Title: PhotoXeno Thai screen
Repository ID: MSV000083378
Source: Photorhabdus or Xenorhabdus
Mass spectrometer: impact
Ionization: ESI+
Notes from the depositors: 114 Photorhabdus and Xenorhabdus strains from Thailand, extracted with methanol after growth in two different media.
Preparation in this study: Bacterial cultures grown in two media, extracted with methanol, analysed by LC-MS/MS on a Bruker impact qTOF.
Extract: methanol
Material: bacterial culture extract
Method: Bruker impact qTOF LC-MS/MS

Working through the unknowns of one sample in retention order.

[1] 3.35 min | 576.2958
pic 102.053 / 58 <C4H8NO2+>
pic 110.070 / 63 <C5H8N3+>
pic 120.080 / 265
pic 126.054 / 93 <C6H8NO2+>
pic 129.102 / 76 <C6H13N2O+>
pic 187.108 / 46 <C8H15N2O3+>
pic 195.113 / 51 <C10H15N2O2+>
pic 198.124 / 60 <C9H16N3O2+>
pic 201.121 / 41 <C9H17N2O3+>
pic 213.124 / 64
pic 215.138 / 135 <C10H19N2O3+>
pic 217.082 / 107
pic 217.133 / 773 <C13H17N2O+>
pic 218.137 / 111
pic 226.120 / 174
pic 234.108 / 53
pic 244.130 / 94
pic 245.129 / 904
pic 246.131 / 129
pic 266.125 / 99
pic 314.171 / 609
pic 315.173 / 94
pic 315.657 / 45
pic 323.171 / 55
pic 331.161 / 730
pic 332.165 / 151
pic 342.183 / 72
pic 363.180 / 81 <C20H27O6+>
pic 419.720 / 132
pic 420.219 / 101
pic 428.214 / 1000
pic 429.218 / 168
pic 470.239 / 165 <C24H32N5O5+>
pic 573.309 / 50
pic 574.271 / 43
pic 576.293 / 863 <precursor>
Call: Ion formula probably C28H42N5O8+. This scan alone may not settle the call. Confidence 0.72.

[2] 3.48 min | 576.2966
pic 101.070 / 19
pic 110.070 / 59 <C5H8N3+>
pic 120.080 / 24
pic 126.054 / 19
pic 155.093 / 36 <C6H11N4O+>
pic 183.149 / 16
pic 195.112 / 19
pic 215.138 / 20
pic 217.119 / 173
pic 218.123 / 21
pic 226.119 / 18
pic 235.118 / 35
pic 245.128 / 76
pic 246.131 / 15
pic 249.098 / 18
pic 259.136 / 17
pic 266.125 / 104
pic 267.127 / 16
pic 296.160 / 18
pic 314.171 / 699
pic 315.174 / 93
pic 331.161 / 65
pic 363.178 / 115
pic 363.679 / 19
pic 405.723 / 54
pic 406.225 / 27
pic 419.720 / 175
pic 420.221 / 68
pic 420.723 / 20
pic 428.214 / 91
pic 429.215 / 19
pic 468.246 / 76
pic 468.747 / 36
pic 500.236 / 28 <C26H34N3O7+ (loss of C2H8N2O)>
pic 573.314 / 40
pic 576.301 / 1000 <precursor>
Call: Ion C28H42N5O8+, likely [M+H]+ of C28H41N5O8; structure open. Confidence 0.75.
Chance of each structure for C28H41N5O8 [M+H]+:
0.06 CC(C)C(N)C(=O)NC(Cc1ccc(O)cc1)C(=O)N1CCCC1C(=O)N1CCCC1C(=O)NC(C(=O)O)C(C)O (in silico)
0.05 CC(C)C(NC(=O)C(N)Cc1ccc(O)cc1)C(=O)N1CCCC1C(=O)N1CCCC1C(=O)NC(C(=O)O)C(C)O (in silico)
0.89 something else

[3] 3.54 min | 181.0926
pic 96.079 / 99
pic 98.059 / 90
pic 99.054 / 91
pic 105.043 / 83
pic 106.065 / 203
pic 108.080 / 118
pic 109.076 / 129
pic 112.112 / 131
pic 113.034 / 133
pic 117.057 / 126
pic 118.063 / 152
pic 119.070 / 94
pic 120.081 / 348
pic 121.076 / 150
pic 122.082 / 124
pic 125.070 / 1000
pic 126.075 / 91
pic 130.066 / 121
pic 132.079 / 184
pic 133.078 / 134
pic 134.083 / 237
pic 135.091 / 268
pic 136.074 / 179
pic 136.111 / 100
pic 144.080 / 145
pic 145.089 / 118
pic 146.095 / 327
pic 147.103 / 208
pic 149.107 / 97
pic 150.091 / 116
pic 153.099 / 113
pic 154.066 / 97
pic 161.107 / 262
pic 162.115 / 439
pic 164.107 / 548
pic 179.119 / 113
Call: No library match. No formula scored well. Precursor loses CO to 153.099. Small ions: 112.112 C7H14N+.
